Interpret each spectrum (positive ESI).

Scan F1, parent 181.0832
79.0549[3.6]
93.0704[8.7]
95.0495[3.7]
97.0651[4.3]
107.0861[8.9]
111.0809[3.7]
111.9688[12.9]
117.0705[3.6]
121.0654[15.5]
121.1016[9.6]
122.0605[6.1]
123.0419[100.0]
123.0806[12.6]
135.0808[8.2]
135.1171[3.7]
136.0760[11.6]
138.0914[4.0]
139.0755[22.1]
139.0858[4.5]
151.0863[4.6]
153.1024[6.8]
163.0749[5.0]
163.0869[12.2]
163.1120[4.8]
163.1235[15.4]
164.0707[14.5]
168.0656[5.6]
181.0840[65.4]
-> Tentative composition C8H14NaO3+. Estimated probability 0.73. Retention time: 2.5 min.
Peak formulas, by exact mass: 93.0704 C7H9+ (loss of CH5NaO3) | 97.0651 C6H9O+ (loss of C2H5NaO2) | 107.0861 C8H11+ (loss of H3NaO3) | 121.0654 C8H9O+ (loss of H5NaO2) | 123.0419 C5H8NaO2+ (loss of C3H6O) | 139.0755 C8H11O2+ (loss of H3NaO) | 181.0840 C8H14NaO3+ (precursor)
Ranked candidates for C8H14O3 [M+Na]+: 1-hydroxypropyl 2-methylbut-2-enoate, CC=C(C)C(=O)OC(O)CC, p=0.22 | 1-hydroxypropyl 3-methylbut-2-enoate, CCC(O)OC(=O)C=C(C)C, p=0.07 | 4-hydroxy-4-methylheptane-2,6-dione, CC(=O)CC(C)(O)CC(C)=O, p=0.04 | other, p=0.67

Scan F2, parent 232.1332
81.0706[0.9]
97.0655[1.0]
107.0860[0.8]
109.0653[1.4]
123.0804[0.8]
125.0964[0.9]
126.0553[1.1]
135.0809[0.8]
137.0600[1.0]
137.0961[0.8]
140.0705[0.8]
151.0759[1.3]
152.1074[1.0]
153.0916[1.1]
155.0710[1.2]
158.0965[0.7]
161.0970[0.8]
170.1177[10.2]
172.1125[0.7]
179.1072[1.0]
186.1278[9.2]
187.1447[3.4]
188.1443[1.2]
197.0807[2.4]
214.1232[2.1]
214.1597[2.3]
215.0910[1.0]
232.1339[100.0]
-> Composition C14H18NO2+; not identified further. Retention time: 2.8 min.

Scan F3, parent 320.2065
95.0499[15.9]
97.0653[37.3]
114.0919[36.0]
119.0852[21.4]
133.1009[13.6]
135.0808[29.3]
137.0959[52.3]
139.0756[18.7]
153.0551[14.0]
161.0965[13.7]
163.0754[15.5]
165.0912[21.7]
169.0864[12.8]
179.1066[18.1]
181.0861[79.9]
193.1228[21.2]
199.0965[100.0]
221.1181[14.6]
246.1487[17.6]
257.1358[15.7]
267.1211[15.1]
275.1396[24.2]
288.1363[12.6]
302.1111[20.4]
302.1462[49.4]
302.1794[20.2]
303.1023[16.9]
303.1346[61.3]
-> Fragments with one fitting formula: 135.0808 C9H11O+, 114.0919 C6H12NO+, 97.0653 C6H9O+, 95.0499 C6H7O+. Formula: undetermined. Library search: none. Retention time: 2.4 min.

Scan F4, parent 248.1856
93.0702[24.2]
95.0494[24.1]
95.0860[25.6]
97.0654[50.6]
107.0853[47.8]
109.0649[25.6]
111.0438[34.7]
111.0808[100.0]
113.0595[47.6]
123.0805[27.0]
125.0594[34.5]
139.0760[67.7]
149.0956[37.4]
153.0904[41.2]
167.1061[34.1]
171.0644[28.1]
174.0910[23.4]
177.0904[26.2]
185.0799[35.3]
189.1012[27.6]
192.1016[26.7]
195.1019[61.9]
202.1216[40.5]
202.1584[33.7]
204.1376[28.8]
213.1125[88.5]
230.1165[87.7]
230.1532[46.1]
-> Tentative composition C12H26NO4+. Retention time: 3.1 min.

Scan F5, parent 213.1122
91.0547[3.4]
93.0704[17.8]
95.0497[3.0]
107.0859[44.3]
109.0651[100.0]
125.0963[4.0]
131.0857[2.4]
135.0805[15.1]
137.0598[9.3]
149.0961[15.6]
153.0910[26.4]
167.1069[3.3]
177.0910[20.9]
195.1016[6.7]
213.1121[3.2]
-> C11H17O4+; most likely C11H16O4 as [M+H]+. No structure assigned. Estimated probability 0.89. Retention time: 3.7 min.
Peak formulas, by exact mass: 93.0704 C7H9+ | 107.0859 C8H11+ | 109.0651 C7H9O+ | 135.0805 C9H11O+ (loss of C2H6O3) | 137.0598 C8H9O2+ (loss of C3H8O2) | 149.0961 C10H13O+ (loss of CH2O2 + H2O) | 153.0910 C9H13O2+ (loss of C2H4O2) | 177.0910 C11H13O2+ (loss of 2 H2O) | 195.1016 C11H15O3+ (loss of H2O) | 213.1121 C11H17O4+ (precursor)

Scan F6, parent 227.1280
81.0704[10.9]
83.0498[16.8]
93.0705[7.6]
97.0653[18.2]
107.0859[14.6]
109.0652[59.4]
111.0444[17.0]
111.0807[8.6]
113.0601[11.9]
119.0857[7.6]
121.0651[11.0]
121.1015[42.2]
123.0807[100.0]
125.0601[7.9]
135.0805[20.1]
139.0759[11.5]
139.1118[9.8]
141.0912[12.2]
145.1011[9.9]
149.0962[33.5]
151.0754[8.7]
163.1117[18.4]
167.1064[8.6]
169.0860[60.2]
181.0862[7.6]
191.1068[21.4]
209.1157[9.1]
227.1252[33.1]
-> C12H19O4+; most likely C12H18O4 as [M+H]+. No structure assigned. Estimated probability 0.85. Retention time: 3.5 min.
Peak formulas, by exact mass: 81.0704 C6H9+ | 83.0498 C5H7O+ | 93.0705 C7H9+ | 97.0653 C6H9O+ | 107.0859 C8H11+ | 109.0652 C7H9O+ | 111.0444 C6H7O2+ | 111.0807 C7H11O+ | 113.0601 C6H9O2+ | 119.0857 C9H11+ | 121.0651 C8H9O+ | 125.0601 C7H9O2+ | 135.0805 C9H11O+ (loss of C3H8O3) | 139.0759 C8H11O2+ (loss of C4H8O2) | 139.1118 C9H15O+ (loss of C3H4O3) | 141.0912 C8H13O2+ (loss of C4H6O2) | 145.1011 C11H13+ (loss of CH6O4) | 149.0962 C10H13O+ (loss of C2H6O3) | 151.0754 C9H11O2+ (loss of C3H8O2) | 163.1117 C11H15O+ (loss of CH2O2 + H2O) | 167.1064 C10H15O2+ (loss of C2H4O2) | 169.0860 C9H13O3+ (loss of C3H6O) | 181.0862 C10H13O3+ (loss of C2H6O) | 191.1068 C12H15O2+ (loss of 2 H2O)

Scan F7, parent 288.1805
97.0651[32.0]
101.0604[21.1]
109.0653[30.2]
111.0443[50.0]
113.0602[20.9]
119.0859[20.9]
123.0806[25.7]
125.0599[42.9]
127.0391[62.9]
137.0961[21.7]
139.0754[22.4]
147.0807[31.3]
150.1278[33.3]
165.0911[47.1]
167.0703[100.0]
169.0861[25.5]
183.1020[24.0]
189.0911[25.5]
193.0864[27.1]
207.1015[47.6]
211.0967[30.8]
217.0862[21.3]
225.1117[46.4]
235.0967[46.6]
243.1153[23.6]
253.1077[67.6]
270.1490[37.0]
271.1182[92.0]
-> Tentative composition C14H26NO5+. Estimated probability 0.72. Retention time: 3.4 min.
Peak formulas, by exact mass: 97.0651 C6H9O+ | 101.0604 C5H9O2+ | 109.0653 C7H9O+ | 111.0443 C6H7O2+ | 113.0602 C6H9O2+ | 119.0859 C9H11+ | 125.0599 C7H9O2+ | 127.0391 C6H7O3+ | 139.0754 C8H11O2+ | 147.0807 C10H11O+ | 150.1278 C10H16N+ | 169.0861 C9H13O3+ | 183.1020 C10H15O3+ | 189.0911 C12H13O2+ (loss of C2H13NO3) | 193.0864 C11H13O3+ (loss of C3H13NO2) | 207.1015 C12H15O3+ (loss of C2H11NO2) | 211.0967 C11H15O4+ (loss of C3H11NO)

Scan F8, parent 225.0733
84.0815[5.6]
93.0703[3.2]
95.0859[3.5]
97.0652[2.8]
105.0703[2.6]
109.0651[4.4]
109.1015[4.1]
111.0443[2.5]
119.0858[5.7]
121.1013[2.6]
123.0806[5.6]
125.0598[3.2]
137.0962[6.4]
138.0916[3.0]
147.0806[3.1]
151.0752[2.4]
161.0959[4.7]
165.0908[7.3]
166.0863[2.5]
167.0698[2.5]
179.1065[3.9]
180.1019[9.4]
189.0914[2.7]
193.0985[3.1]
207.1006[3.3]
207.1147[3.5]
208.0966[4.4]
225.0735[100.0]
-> Fragments with one fitting formula: 125.0598 C7H9O2+, 111.0443 C6H7O2+, 109.0651 C7H9O+, 97.0652 C6H9O+, 95.0859 C7H11+, 93.0703 C7H9+. Formula: undetermined. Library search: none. Retention time: 3.3 min.

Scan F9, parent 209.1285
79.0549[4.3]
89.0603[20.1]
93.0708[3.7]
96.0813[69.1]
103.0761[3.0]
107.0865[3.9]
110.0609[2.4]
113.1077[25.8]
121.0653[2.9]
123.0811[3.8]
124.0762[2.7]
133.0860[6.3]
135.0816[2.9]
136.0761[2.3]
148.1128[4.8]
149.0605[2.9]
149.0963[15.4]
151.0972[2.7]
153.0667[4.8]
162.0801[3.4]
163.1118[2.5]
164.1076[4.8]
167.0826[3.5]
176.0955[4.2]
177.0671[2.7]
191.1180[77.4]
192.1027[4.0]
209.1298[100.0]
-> Tentative composition C11H17N2O2+. The call may need more than this one scan. Estimated probability 0.83. Retention time: 2.4 min.
Peak formulas, by exact mass: 79.0549 C6H7+ | 93.0708 C7H9+ | 96.0813 C6H10N+ | 107.0865 C8H11+ | 113.1077 C6H13N2+ (loss of C5H4O2) | 148.1128 C10H14N+ (loss of CH3NO2) | 149.0963 C10H13O+ (loss of CH4N2O) | 153.0667 C7H9N2O2+ (loss of C4H8) | 164.1076 C10H14NO+ (loss of CH3NO) | 167.0826 C8H11N2O2+ (loss of C3H6) | 191.1180 C11H15N2O+ (loss of H2O) | 192.1027 C11H14NO2+ (loss of NH3) | 209.1298 C11H17N2O2+ (precursor)

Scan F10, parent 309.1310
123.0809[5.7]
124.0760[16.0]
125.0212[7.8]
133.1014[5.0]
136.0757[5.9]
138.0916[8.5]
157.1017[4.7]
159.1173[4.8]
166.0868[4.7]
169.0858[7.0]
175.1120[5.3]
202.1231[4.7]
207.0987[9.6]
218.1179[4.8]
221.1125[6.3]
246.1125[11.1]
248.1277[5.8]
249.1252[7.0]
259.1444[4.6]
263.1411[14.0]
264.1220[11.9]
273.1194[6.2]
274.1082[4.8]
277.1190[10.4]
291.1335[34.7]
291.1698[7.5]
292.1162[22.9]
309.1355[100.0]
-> Fragments with one fitting formula: 166.0868 C9H12NO2+, 159.1173 C12H15+, 157.1017 C12H13+, 138.0916 C8H12NO+, 136.0757 C8H10NO+, 133.1014 C10H13+, 124.0760 C7H10NO+. Often a marker: 136.0757 (tyrosine immonium); isomers are possible. Formula: undetermined. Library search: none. Retention time: 3.6 min.

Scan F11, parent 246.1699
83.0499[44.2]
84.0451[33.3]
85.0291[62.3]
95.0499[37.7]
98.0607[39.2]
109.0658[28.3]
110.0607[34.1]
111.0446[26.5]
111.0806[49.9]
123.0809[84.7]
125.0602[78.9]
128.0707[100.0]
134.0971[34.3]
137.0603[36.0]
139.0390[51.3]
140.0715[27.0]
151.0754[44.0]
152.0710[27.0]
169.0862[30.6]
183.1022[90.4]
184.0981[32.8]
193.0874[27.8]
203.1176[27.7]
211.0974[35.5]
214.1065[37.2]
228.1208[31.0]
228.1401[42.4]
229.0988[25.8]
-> Tentative composition C12H24NO4+. Estimated probability 0.79. Retention time: 2.2 min.
Peak formulas, by exact mass: 83.0499 C5H7O+ | 84.0451 C4H6NO+ | 85.0291 C4H5O2+ | 95.0499 C6H7O+ | 98.0607 C5H8NO+ | 109.0658 C7H9O+ | 110.0607 C6H8NO+ | 111.0446 C6H7O2+ | 111.0806 C7H11O+ | 125.0602 C7H9O2+ | 128.0707 C6H10NO2+ | 134.0971 C9H12N+ | 151.0754 C9H11O2+ (loss of C3H13NO2) | 169.0862 C9H13O3+ (loss of C3H11NO) | 183.1022 C10H15O3+ (loss of C2H9NO) | 184.0981 C9H14NO3+ (loss of C3H10O)

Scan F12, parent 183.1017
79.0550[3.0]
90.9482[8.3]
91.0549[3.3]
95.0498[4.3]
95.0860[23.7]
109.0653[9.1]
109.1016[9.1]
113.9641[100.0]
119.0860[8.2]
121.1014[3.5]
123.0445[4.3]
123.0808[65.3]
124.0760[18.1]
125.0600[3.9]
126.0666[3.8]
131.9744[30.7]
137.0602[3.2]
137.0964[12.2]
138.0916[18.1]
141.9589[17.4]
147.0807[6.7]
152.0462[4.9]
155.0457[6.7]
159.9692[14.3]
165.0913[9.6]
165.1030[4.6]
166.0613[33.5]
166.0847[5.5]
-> C10H15O3+; most likely C10H14O3 as [M+H]+. No structure assigned. Much of the strong signal is not assigned to this ion. Retention time: 2.6 min.

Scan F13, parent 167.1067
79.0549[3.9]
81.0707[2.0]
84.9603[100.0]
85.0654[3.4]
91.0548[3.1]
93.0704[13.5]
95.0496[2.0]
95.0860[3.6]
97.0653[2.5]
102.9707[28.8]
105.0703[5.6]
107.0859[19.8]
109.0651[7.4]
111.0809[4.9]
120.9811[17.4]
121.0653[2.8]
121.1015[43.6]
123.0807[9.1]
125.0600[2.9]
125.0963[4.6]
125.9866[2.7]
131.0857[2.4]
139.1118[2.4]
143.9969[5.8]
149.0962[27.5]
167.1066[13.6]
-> Composition C10H15O2+; not identified further. Much of the strong signal is not assigned to this ion. Retention time: 3.1 min.

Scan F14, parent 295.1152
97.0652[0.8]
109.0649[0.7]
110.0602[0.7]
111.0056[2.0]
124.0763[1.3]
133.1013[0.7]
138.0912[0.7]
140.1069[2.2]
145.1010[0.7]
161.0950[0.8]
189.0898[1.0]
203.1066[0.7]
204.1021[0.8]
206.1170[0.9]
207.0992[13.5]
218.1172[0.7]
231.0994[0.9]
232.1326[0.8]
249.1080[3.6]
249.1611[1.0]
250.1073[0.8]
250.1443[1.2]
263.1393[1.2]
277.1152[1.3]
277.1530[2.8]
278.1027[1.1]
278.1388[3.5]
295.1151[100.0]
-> C13H20NaO6+; most likely C13H20O6 as [M+Na]+. No structure assigned. Estimated probability 0.81. Retention time: 3.7 min.
Peak formulas, by exact mass: 97.0652 C6H9O+ | 109.0649 C7H9O+ | 111.0056 C3H4NaO3+ | 133.1013 C10H13+ | 145.1010 C11H13+ | 161.0950 C9H14NaO+ | 189.0898 C10H14NaO2+ | 203.1066 C13H15O2+ (loss of H5NaO4) | 207.0992 C10H16NaO3+ (loss of C3H4O3) | 231.0994 C12H16NaO3+ (loss of CH2O2 + H2O) | 295.1151 C13H20NaO6+ (precursor)

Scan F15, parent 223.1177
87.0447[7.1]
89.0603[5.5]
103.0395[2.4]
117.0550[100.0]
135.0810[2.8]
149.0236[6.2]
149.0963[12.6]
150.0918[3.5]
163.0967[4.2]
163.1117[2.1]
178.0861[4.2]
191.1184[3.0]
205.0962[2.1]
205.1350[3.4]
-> C9H19O6+; most likely C9H18O6 as [M+H]+. No structure assigned. A better scan would help confirm this. Estimated probability 0.93. Retention time: 2.8 min.
Peak formulas, by exact mass: 87.0447 C4H7O2+ | 89.0603 C4H9O2+ | 117.0550 C5H9O3+ | 163.0967 C7H15O4+ (loss of C2H4O2)

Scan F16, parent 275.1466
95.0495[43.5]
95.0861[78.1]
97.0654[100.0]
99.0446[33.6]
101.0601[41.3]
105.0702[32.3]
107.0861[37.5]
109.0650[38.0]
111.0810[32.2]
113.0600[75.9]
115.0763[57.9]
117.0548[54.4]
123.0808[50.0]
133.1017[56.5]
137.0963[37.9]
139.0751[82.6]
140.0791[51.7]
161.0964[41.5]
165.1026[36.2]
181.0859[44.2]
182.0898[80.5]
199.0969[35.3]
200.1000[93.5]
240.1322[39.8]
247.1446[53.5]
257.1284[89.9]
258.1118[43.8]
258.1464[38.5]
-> Fragments with one fitting formula: 165.1026 C9H13N2O+, 161.0964 C11H13O+, 133.1017 C10H13+, 111.0810 C7H11O+, 109.0650 C7H9O+, 107.0861 C8H11+, 105.0702 C8H9+, 97.0654 C6H9O+, 95.0861 C7H11+, 95.0495 C6H7O+. Formula: undetermined. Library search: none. Retention time: 3.3 min.

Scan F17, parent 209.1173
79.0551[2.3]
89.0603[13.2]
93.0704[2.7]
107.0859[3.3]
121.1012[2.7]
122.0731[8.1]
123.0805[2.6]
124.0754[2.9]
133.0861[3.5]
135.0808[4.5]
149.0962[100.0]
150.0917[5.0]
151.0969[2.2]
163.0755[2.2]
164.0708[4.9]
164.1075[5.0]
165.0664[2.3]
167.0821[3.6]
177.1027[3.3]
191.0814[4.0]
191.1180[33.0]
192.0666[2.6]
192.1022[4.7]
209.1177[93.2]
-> C12H17O3+; most likely C12H16O3 as [M+H]+. No structure assigned. Estimated probability 0.82. Retention time: 2.2 min.
Peak formulas, by exact mass: 135.0808 C9H11O+ (loss of C3H6O2) | 149.0962 C10H13O+ (loss of C2H4O2) | 209.1177 C12H17O3+ (precursor)

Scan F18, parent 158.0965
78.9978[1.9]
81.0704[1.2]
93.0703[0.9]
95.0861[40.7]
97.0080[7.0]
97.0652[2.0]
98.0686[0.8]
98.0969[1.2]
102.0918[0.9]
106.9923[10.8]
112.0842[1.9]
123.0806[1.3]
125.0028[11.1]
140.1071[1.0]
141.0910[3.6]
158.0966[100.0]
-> Tentative composition C11H12N+. Retention time: 3.1 min.

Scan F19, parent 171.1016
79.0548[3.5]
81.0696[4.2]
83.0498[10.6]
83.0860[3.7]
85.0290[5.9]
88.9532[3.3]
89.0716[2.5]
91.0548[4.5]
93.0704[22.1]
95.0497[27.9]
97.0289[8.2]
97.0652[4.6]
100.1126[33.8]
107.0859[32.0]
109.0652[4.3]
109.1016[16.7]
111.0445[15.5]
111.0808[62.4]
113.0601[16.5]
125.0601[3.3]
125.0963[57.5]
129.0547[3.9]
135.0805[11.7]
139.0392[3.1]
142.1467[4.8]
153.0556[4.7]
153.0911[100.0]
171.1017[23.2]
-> C9H15O3+; most likely C9H14O3 as [M+H]+. No structure assigned. Estimated probability 0.83. Retention time: 3.2 min.
Peak formulas, by exact mass: 81.0696 C6H9+ (loss of C3H6O3) | 83.0498 C5H7O+ (loss of C4H8O2) | 85.0290 C4H5O2+ (loss of C5H10O) | 91.0548 C7H7+ (loss of C2H8O3) | 93.0704 C7H9+ (loss of C2H6O3) | 95.0497 C6H7O+ (loss of C3H8O2) | 97.0289 C5H5O2+ (loss of C4H10O) | 97.0652 C6H9O+ (loss of C3H6O2) | 107.0859 C8H11+ (loss of CH2O2 + H2O) | 109.0652 C7H9O+ (loss of C2H6O2) | 109.1016 C8H13+ (loss of CH2O3) | 111.0445 C6H7O2+ (loss of C3H8O) | 111.0808 C7H11O+ (loss of C2H4O2) | 113.0601 C6H9O2+ (loss of C3H6O) | 125.0963 C8H13O+ (loss of CH2O2) | 135.0805 C9H11O+ (loss of 2 H2O) | 153.0911 C9H13O2+ (loss of H2O) | 171.1017 C9H15O3+ (precursor)

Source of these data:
Source given for the study: environmental samples
Instrument: Q Exactive
Setting: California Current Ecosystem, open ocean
Extract: solid-phase extraction, PPL cartridge
Material: seawater dissolved organic matter
Title: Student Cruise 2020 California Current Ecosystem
Keywords: DOM, Ocean, CCE
